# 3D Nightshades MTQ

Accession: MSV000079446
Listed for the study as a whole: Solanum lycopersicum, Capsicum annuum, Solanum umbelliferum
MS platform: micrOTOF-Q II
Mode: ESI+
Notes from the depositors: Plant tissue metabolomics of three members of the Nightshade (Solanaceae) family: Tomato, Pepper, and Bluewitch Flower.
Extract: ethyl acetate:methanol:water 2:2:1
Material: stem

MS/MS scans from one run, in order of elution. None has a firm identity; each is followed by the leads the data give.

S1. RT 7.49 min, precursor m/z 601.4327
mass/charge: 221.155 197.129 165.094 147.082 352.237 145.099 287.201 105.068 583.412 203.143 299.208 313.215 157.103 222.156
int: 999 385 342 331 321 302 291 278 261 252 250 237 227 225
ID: Ion formula probably C40H57O4+. This scan alone may not settle the call.

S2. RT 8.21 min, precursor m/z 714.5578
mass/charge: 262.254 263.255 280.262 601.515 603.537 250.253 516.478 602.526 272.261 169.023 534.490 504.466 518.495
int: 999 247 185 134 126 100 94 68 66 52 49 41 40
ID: Ion C40H76NO9+, likely [M+H]+ of C40H75NO9; structure open.

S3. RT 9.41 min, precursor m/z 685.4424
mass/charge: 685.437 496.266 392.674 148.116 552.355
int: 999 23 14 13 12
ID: Ion formula C42H63NaO4P+; adduct and structure open. This ion alone may not settle the call.

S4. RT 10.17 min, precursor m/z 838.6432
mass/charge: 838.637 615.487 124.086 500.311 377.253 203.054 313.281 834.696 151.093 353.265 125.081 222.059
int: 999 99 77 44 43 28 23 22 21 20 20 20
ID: Tentatively the lipid HexCer 40:1;O4 (C46H89NO10, [M+Na]+).

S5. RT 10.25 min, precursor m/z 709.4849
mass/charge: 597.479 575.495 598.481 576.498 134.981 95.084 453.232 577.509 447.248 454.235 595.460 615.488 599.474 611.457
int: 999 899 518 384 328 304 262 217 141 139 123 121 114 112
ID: Tentatively CCCCCC=CCC=CCCCCCCCC(=O)OC(COC(=O)CCCCCCCCCCCCCCC)COP(=O)(O)OC or a related isomer (C38H71O8P, [M+Na]+). Class: Glycerophospholipids.
Ranked candidates for C38H71O8P [M+Na]+: CCCCCC=CCC=CCCCCCCCC(=O)OC(COC(=O)CCCCCCCCCCCCCCC)COP(=O)(O)OC (66%) | CCCCCC=CCC=CCCCCCCCC(=O)OCC(COP(=O)(O)OC)OC(=O)CCCCCCCCCCCCCCC (in silico) (4%) | CCCCC=CCCCCCCCC(=O)OCC(COP(=O)(O)OC)OC(=O)CCCCCCCCCC=CCCCCCCCC (3%) | something else (27%)

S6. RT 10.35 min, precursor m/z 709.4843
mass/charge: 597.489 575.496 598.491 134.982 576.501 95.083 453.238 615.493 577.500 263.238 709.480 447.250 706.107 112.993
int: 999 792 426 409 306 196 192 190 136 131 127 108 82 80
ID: Ion formula C38H71NaO8P+; adduct and structure open. Class: Glycerophospholipids.

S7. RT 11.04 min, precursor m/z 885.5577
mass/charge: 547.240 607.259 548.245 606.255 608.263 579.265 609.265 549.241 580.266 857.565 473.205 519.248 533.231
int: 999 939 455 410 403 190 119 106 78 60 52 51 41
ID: Ion C55H73N4O6+, likely [M+H]+ of C55H72N4O6; structure open. Class: Tetrapyrroles and derivatives.
Ranked candidates for C55H72N4O6 [M+H]+: C=CC1=C(C)C2=NC1=CC1=NC(=C(CC)C1=CO)C=c1[nH]c3c(c1C)C(=O)C(C(=O)OC)C=3C1=NC(=C2)C(C)C1CCC(=O)OCC=C(C)CCCC(C)CCCC(C)CCCC(C)C (30%) | C=CC1=C(C)C2=NC1=CC1=NC(=CC3=NC4=C(C5=NC(=C2)C(C)C5CCC(=O)OCC=C(C)CCCC(C)CCCC(C)CCCC(C)C)C(O)(C(=O)OC)C(=O)C4=C3C)C(CC)=C1C (7%) | C=CC1=C2C=C3N=C(C=c4[nH]c5c(c4C)C(=O)C(C(=O)OC)C=5C4=NC(=CC(=N2)C1=CO)C(C)C4CCC(=O)OCC=C(C)CCCC(C)CCCC(C)CCCC(C)C)C(CC)=C3C (4%) | something else (59%)

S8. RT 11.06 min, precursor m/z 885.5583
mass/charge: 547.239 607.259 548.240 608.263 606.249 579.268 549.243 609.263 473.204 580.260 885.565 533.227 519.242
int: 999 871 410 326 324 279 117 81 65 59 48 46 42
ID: Ion C55H73N4O6+, likely [M+H]+ of C55H72N4O6; structure open. Class: Tetrapyrroles and derivatives.
Ranked candidates for C55H72N4O6 [M+H]+: C=CC1=C(C)C2=NC1=CC1=NC(=C(CC)C1=CO)C=c1[nH]c3c(c1C)C(=O)C(C(=O)OC)C=3C1=NC(=C2)C(C)C1CCC(=O)OCC=C(C)CCCC(C)CCCC(C)CCCC(C)C (30%) | C=CC1=C(C)C2=NC1=CC1=NC(=CC3=NC4=C(C5=NC(=C2)C(C)C5CCC(=O)OCC=C(C)CCCC(C)CCCC(C)CCCC(C)C)C(O)(C(=O)OC)C(=O)C4=C3C)C(CC)=C1C (7%) | C=CC1=C2C=C3N=C(C=c4[nH]c5c(c4C)C(=O)C(C(=O)OC)C=5C4=NC(=CC(=N2)C1=CO)C(C)C4CCC(=O)OCC=C(C)CCCC(C)CCCC(C)CCCC(C)C)C(CC)=C3C (4%) | something else (59%)

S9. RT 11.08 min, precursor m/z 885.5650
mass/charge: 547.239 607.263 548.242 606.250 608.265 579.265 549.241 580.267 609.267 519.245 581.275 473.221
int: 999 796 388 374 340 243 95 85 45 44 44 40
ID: Ion C55H73N4O6+, likely [M+H]+ of C55H72N4O6; structure open. Class: Tetrapyrroles and derivatives.
Ranked candidates for C55H72N4O6 [M+H]+: C=CC1=C(C)C2=NC1=CC1=NC(=C(CC)C1=CO)C=c1[nH]c3c(c1C)C(=O)C(C(=O)OC)C=3C1=NC(=C2)C(C)C1CCC(=O)OCC=C(C)CCCC(C)CCCC(C)CCCC(C)C (30%) | C=CC1=C(C)C2=NC1=CC1=NC(=CC3=NC4=C(C5=NC(=C2)C(C)C5CCC(=O)OCC=C(C)CCCC(C)CCCC(C)CCCC(C)C)C(O)(C(=O)OC)C(=O)C4=C3C)C(CC)=C1C (7%) | C=CC1=C2C=C3N=C(C=c4[nH]c5c(c4C)C(=O)C(C(=O)OC)C=5C4=NC(=CC(=N2)C1=CO)C(C)C4CCC(=O)OCC=C(C)CCCC(C)CCCC(C)CCCC(C)C)C(CC)=C3C (4%) | something else (59%)

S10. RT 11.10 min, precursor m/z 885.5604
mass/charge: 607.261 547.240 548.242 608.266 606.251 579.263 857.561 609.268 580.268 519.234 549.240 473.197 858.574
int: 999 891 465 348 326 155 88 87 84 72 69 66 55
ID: Ion C55H73N4O6+, likely [M+H]+ of C55H72N4O6; structure open. Class: Tetrapyrroles and derivatives.
Ranked candidates for C55H72N4O6 [M+H]+: C=CC1=C(C)C2=NC1=CC1=NC(=C(CC)C1=CO)C=c1[nH]c3c(c1C)C(=O)C(C(=O)OC)C=3C1=NC(=C2)C(C)C1CCC(=O)OCC=C(C)CCCC(C)CCCC(C)CCCC(C)C (30%) | C=CC1=C(C)C2=NC1=CC1=NC(=CC3=NC4=C(C5=NC(=C2)C(C)C5CCC(=O)OCC=C(C)CCCC(C)CCCC(C)CCCC(C)C)C(O)(C(=O)OC)C(=O)C4=C3C)C(CC)=C1C (7%) | C=CC1=C2C=C3N=C(C=c4[nH]c5c(c4C)C(=O)C(C(=O)OC)C=5C4=NC(=CC(=N2)C1=CO)C(C)C4CCC(=O)OCC=C(C)CCCC(C)CCCC(C)CCCC(C)C)C(CC)=C3C (4%) | something else (59%)

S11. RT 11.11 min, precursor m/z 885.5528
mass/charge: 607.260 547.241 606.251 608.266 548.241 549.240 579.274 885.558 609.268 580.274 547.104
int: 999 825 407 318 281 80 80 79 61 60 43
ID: Ion C55H73N4O6+, likely [M+H]+ of C55H72N4O6; structure open. Class: Tetrapyrroles and derivatives.
Ranked candidates for C55H72N4O6 [M+H]+: C=CC1=C(C)C2=NC1=CC1=NC(=C(CC)C1=CO)C=c1[nH]c3c(c1C)C(=O)C(C(=O)OC)C=3C1=NC(=C2)C(C)C1CCC(=O)OCC=C(C)CCCC(C)CCCC(C)CCCC(C)C (30%) | C=CC1=C(C)C2=NC1=CC1=NC(=CC3=NC4=C(C5=NC(=C2)C(C)C5CCC(=O)OCC=C(C)CCCC(C)CCCC(C)CCCC(C)C)C(O)(C(=O)OC)C(=O)C4=C3C)C(CC)=C1C (7%) | C=CC1=C2C=C3N=C(C=c4[nH]c5c(c4C)C(=O)C(C(=O)OC)C=5C4=NC(=CC(=N2)C1=CO)C(C)C4CCC(=O)OCC=C(C)CCCC(C)CCCC(C)CCCC(C)C)C(CC)=C3C (4%) | something else (59%)
